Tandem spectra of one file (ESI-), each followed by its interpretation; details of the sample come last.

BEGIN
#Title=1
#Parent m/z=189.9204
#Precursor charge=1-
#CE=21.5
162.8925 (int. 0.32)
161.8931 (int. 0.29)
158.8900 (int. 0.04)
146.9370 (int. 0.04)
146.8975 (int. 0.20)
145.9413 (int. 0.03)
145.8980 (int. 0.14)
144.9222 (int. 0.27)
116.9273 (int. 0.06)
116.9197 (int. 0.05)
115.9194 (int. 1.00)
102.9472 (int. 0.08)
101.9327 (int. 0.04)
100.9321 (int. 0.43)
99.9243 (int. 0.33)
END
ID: Likely inorganic or metal-containing ion. Elutes at 17.8 min.

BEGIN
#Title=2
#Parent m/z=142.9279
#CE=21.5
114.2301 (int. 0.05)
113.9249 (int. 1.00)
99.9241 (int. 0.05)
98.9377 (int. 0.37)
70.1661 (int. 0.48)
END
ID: Likely inorganic or metal-containing ion. Elutes at 17.8 min.

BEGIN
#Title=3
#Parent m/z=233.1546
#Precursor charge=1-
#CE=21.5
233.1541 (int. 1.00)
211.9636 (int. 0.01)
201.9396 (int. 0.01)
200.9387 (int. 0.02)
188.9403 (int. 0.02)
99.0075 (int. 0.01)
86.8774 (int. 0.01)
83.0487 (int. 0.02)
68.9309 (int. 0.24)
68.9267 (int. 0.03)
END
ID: Ion formula probably C15H21O2-. Another ion of the same compound would help confirm this. Elutes at 17.8 min.

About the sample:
Species: Solanum lycopersicum
Acquired on: Thermo Q Exactive Plus Orbitrap
Preparation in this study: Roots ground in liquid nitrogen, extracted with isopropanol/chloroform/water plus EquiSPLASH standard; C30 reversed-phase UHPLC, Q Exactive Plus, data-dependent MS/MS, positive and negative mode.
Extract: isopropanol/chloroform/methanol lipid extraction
Strain: Moneymaker
Material: roots
Treatment: hypoxia (48 h waterlogging)
Method: C30 reversed phase, negative mode
Dataset: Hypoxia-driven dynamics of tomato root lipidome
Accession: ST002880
